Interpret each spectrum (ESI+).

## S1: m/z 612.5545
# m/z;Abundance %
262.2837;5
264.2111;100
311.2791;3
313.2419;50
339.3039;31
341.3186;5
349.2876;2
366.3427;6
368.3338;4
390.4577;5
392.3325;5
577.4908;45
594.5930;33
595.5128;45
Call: Tentative composition C37H74NO5+. This scan alone may not settle the call. RT = 1396 s

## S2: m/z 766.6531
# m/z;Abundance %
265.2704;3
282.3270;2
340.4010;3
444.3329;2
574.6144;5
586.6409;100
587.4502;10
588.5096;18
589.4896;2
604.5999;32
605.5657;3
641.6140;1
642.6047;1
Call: Probably HexCer 40:1;O2, C46H89NO8, as [M+H-H2O]+. RT = 1401 s.
Annotated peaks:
  588.5096: C38H68O4+•
  604.5999: C40H78NO2+

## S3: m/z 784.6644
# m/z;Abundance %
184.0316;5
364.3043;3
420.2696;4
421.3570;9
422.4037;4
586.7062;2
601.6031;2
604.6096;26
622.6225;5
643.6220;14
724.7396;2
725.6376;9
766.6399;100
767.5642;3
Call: Tentative composition C46H90NO8+. Much of the strong signal is not assigned to this ion. RT = 1403 s

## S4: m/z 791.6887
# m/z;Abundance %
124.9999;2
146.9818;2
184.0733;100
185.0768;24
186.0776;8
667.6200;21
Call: Probably SM 40:0;O2, C45H93N2O6P, as [M+H]+. What was isolated is the M+2 isotope of that ion. RT = 1405 s

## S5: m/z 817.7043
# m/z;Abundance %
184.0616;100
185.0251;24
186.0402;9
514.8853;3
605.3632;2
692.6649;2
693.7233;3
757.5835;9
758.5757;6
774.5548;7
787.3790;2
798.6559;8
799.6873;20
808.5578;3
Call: Tentative composition C47H96N2O6P+. What was isolated is the M+2 isotope of that ion. RT = 1406 s

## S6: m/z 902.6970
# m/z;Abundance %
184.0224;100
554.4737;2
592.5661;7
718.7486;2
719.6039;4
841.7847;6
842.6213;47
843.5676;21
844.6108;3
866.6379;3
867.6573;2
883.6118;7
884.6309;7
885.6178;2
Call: Tentative composition C52H98NNaO7P+. This ion alone may not settle the call. RT = 1409 s

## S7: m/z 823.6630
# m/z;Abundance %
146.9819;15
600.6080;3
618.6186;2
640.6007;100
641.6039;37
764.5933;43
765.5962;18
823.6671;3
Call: Ion C46H93N2NaO6P+, likely [M+Na]+ of C46H93N2O6P; structure open. RT = 1412 s.
Annotated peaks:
  146.9819: C2H5NaO4P+
  764.5933: C43H84NNaO6P+ (loss of C3H9N)
  823.6671: C46H93N2NaO6P+ (precursor)

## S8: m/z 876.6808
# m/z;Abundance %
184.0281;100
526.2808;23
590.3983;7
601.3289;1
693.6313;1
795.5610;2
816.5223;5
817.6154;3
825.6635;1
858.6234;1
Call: Tentative composition C52H95NO7P+. This scan alone may not settle the call. RT = 1413 s.
Annotated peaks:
  184.0281: C8H9O3P+•
  590.3983: C34H57NO5P+

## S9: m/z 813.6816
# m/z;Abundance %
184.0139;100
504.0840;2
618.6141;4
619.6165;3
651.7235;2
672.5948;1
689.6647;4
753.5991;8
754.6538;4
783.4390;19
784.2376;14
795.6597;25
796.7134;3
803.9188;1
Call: Tentative composition C47H94N2O6P+. This scan alone may not settle the call. RT = 1417 s

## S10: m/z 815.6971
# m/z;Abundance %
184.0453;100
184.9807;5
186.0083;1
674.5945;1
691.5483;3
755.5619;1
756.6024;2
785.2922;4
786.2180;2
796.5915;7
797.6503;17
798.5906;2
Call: Tentative composition C47H96N2O6P+. This scan alone may not settle the call. RT = 1419 s

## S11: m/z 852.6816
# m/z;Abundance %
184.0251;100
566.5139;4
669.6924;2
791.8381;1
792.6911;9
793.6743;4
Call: Tentative composition C50H95NO7P+. RT = 1425 s

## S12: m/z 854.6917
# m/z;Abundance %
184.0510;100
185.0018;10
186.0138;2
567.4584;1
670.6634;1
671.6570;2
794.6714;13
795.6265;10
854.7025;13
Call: Tentatively the lipid PC O-42:4 (C50H94NO7P, [M+H]+). What was isolated is the M+2 isotope of that ion. RT = 1428 s

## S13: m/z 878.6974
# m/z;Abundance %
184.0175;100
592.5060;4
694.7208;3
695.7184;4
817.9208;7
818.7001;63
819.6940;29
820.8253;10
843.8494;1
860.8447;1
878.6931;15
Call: Tentative composition C52H97NO7P+. This scan alone may not settle the call. RT = 1430 s

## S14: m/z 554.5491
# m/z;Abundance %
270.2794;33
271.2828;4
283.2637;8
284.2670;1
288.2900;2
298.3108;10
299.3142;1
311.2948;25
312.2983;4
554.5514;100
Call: Tentative composition C35H72NO3+. This scan alone may not settle the call. RT = 1431 s.
Annotated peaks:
  270.2794: C17H36NO+
  283.2637: C18H35O2+
  288.2900: C17H38NO2+
  298.3108: C19H40NO+
  311.2948: C20H39O2+
  554.5514: C35H72NO3+ (precursor)

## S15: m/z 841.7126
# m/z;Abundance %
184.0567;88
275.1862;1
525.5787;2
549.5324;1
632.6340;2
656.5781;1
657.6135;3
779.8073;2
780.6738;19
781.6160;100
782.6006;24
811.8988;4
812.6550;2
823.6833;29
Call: Tentative composition C49H98N2O6P+. This scan alone may not settle the call. Much of the strong signal is not assigned to this ion. RT = 1440 s

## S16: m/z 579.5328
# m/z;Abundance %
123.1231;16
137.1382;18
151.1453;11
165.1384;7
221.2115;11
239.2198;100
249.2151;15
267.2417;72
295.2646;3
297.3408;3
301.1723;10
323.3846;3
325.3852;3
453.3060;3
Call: Ion formula C37H71O4+; adduct and structure open. This scan alone may not settle the call. RT = 1443 s

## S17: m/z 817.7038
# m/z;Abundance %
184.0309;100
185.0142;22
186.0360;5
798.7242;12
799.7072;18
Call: Probably SM 42:1;O2, C47H95N2O6P, as [M+H]+. What was isolated is the M+2 isotope of that ion. RT = 1444 s

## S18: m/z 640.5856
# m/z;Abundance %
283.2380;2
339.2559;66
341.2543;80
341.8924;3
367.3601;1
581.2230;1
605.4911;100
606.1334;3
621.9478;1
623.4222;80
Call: Tentative composition C39H78NO5+. Much of the strong signal is not assigned to this ion. RT = 1445 s

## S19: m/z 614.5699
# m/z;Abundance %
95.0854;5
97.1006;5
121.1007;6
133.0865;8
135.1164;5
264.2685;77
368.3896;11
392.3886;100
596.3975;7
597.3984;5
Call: Tentative composition C37H76NO5+. RT = 1448 s

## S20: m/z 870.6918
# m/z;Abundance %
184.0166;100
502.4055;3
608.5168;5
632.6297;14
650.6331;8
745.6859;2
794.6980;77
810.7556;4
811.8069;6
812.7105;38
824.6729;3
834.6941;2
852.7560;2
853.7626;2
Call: Ion formula C50H97NO8P+; adduct and structure open. This scan alone may not settle the call. RT = 1452 s

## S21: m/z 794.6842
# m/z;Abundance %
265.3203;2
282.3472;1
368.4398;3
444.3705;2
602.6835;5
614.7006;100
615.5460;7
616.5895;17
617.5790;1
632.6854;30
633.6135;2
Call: Ion formula C48H92NO7+; adduct and structure open. This scan alone may not settle the call. Much of the strong signal is not assigned to this ion. RT = 1454 s

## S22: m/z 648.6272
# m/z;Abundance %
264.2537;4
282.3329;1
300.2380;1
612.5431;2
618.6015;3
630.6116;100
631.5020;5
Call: Tentative composition C42H82NO3+. RT = 1457 s

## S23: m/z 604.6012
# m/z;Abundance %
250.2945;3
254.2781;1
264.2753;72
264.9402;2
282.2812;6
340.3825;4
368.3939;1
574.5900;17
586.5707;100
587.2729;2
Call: Ion formula C40H78NO2+; adduct and structure open. This scan alone may not settle the call. RT = 1460 s

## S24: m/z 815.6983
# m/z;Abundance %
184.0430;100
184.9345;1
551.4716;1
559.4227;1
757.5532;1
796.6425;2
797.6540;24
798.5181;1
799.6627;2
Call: Probably SM 42:1;O2, C47H96N2O6P, as [M]+. RT = 1463 s

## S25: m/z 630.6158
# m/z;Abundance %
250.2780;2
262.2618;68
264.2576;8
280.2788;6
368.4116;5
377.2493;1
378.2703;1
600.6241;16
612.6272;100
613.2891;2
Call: Ion formula C42H80NO2+; adduct and structure open. This scan alone may not settle the call. Much of the strong signal is not assigned to this ion. RT = 1472 s

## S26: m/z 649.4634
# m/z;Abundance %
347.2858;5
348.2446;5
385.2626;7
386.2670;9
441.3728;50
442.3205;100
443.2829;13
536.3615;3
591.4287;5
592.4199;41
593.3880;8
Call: Tentative composition C42H64O3P+. What was isolated is the M+2 isotope of that ion. RT = 1478 s

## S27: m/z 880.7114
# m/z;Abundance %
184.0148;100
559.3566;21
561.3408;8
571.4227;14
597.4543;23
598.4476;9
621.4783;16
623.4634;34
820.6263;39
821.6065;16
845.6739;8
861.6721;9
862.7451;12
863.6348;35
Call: Tentative composition C52H99NO7P+. This scan alone may not settle the call. RT = 1481 s

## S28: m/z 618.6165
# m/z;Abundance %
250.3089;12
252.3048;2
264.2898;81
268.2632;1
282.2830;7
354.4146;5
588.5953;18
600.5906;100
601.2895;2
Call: Ion formula C41H80NO2+; adduct and structure open. This scan alone may not settle the call. Much of the strong signal is not assigned to this ion. RT = 1485 s

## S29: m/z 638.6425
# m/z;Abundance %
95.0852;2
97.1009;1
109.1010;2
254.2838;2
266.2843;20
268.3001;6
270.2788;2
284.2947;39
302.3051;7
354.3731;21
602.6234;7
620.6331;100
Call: Probably Cer 41:0;O2, C41H83NO3, as [M+H]+. RT = 1504 s.
Annotated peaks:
  266.2843: C18H36N+
  268.3001: C18H38N+
  284.2947: C18H38NO+
  302.3051: C18H40NO2+
  354.3731: C23H48NO+
  602.6234: C41H80NO+ (loss of 2 H2O)
  620.6331: C41H82NO2+ (loss of H2O)

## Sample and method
Source: Homo sapiens
Extract: modified Folch chloroform/methanol
Method: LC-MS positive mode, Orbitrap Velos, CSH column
Material: plasma
Title: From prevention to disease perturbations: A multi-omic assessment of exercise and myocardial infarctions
